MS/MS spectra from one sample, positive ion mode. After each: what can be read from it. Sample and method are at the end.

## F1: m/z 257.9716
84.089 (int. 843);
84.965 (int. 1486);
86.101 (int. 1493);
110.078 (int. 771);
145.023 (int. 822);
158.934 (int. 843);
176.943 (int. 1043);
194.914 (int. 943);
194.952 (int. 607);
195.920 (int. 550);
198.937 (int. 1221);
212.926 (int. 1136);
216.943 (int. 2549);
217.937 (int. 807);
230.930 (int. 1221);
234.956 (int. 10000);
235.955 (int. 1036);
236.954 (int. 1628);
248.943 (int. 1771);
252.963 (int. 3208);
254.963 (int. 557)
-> Likely inorganic or metal-containing ion. Retention 1.6 min.

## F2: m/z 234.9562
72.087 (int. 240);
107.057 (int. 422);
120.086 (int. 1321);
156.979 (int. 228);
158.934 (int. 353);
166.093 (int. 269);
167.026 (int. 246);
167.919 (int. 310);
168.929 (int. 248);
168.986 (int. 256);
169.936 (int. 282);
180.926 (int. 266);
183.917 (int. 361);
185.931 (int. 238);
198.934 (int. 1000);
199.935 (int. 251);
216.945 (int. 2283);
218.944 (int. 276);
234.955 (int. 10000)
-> Likely inorganic or metal-containing ion. Retention 2.0 min.

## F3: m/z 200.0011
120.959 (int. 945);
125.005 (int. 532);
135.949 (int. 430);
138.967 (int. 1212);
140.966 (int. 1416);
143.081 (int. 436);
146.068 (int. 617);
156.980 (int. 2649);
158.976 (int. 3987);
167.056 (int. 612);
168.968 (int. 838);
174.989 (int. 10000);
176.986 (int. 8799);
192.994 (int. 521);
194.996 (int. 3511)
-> Likely inorganic or metal-containing ion. Retention 1.7 min.

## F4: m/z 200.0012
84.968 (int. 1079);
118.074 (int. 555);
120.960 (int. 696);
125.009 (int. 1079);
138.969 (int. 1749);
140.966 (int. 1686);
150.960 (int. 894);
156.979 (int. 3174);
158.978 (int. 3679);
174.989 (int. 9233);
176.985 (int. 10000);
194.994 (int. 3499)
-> Likely inorganic or metal-containing ion. Retention 1.8 min.

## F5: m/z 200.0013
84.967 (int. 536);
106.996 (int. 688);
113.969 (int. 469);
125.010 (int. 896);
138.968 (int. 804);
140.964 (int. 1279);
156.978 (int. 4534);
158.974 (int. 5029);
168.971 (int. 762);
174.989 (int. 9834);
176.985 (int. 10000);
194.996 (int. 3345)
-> Likely inorganic or metal-containing ion. Retention 1.9 min.

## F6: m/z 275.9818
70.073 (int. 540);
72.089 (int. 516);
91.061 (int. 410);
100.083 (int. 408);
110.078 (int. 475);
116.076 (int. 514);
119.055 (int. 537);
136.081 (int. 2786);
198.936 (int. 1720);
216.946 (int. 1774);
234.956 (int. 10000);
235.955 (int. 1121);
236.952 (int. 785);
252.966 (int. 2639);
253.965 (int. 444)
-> Likely inorganic or metal-containing ion. Retention 1.8 min.

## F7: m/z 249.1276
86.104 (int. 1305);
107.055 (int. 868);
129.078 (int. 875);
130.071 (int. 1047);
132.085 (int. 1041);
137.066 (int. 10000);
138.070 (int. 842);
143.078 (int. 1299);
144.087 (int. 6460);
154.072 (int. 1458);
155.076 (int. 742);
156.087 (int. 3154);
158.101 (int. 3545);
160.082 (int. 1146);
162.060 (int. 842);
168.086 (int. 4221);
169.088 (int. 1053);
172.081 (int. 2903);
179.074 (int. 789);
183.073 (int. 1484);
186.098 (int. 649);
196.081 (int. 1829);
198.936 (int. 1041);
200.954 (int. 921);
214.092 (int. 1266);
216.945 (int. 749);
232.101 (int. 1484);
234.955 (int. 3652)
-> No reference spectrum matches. No confident formula. Losses from the precursor: NH3 to 232.101, H2O + NH3 to 214.092. Retention 2.4 min.

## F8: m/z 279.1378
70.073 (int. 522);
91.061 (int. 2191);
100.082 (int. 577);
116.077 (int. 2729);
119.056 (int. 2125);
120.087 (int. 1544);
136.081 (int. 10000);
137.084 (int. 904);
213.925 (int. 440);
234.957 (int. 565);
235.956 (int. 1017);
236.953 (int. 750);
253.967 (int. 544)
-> Best ion formula, uncertain: C14H19N2O4+. This scan alone may not settle the call. Some main peaks are unassigned, so the spectrum may be mixed. Retention 1.9 min.

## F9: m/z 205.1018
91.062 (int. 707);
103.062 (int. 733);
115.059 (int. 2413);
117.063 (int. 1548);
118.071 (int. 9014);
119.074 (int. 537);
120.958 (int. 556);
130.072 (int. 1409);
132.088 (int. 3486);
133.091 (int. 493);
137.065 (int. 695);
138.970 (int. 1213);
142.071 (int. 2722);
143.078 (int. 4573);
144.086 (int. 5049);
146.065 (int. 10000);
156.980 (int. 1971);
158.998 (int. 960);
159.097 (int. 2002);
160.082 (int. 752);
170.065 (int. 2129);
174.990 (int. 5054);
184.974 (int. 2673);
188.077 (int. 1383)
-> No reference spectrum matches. No confident formula. Losses from the precursor: NH3 to 188.077, H2O + NH3 to 170.065, CH2O2 to 159.097. Retention 2.2 min.

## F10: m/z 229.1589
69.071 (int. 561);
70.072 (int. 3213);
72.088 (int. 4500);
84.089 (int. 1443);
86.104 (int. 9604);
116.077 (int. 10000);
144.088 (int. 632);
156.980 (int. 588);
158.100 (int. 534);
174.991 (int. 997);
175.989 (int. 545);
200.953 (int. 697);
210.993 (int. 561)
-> Best ion formula, uncertain: C16H21O+. May be an in-source fragment. Some main peaks are unassigned, so the spectrum may be mixed. Retention 2.4 min.

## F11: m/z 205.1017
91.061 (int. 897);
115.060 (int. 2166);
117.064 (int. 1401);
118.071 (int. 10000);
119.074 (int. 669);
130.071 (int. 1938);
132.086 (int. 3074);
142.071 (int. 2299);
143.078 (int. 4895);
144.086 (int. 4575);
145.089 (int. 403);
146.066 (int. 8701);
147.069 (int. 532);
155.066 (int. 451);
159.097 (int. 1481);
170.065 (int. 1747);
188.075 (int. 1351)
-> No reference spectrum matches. No confident formula. Losses from the precursor: NH3 to 188.075, H2O + NH3 to 170.065, CH2O2 to 159.097, C2H5NO2 to 130.071. Retention 1.7 min.

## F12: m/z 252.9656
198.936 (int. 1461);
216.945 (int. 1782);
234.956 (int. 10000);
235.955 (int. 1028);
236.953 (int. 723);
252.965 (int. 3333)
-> Likely inorganic or metal-containing ion. Retention 1.8 min.

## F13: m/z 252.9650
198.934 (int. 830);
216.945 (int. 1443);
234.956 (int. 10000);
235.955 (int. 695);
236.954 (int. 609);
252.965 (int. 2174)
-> Likely inorganic or metal-containing ion. Retention 1.9 min.

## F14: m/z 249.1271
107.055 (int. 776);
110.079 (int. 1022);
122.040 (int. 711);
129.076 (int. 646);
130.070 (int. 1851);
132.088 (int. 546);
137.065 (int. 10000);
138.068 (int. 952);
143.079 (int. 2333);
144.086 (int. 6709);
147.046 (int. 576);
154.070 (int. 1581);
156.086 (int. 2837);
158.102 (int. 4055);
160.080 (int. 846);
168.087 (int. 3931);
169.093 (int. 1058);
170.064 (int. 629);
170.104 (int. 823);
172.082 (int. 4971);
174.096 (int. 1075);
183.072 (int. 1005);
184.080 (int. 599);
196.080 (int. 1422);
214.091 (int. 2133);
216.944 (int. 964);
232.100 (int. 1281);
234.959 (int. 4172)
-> Best ion formula, uncertain: C13H17N2O3+. This scan alone may not settle the call. Some main peaks are unassigned, so the spectrum may be mixed. Retention 2.4 min.

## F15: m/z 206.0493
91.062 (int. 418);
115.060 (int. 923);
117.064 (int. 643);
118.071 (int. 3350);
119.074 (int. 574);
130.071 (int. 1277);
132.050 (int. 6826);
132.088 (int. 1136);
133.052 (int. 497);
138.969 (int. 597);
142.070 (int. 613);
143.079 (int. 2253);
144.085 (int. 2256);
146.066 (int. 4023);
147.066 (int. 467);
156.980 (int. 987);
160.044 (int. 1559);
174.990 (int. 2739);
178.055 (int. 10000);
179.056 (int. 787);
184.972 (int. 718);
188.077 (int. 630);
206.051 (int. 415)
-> Best ion formula, uncertain: C7H12NO4S+. This scan alone may not settle the call. Some main peaks are unassigned, so the spectrum may be mixed. Retention 2.5 min.

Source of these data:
Organism or sample type: Mus musculus
MS platform: impact
This injection: health: Chagas disease (infected); method: LC-MS C18 positive ESI, maXis Impact; extract: 50% methanol; latitude and longitude as deposited: 32.84 N, 117.26 W; time: day 14 post-infection; infection phase: post; treatment: Trypanosoma cruzi infection (CL+Luc); material: feces
Keywords: Chagas, fecal, Trypanosoma cruzi
MassIVE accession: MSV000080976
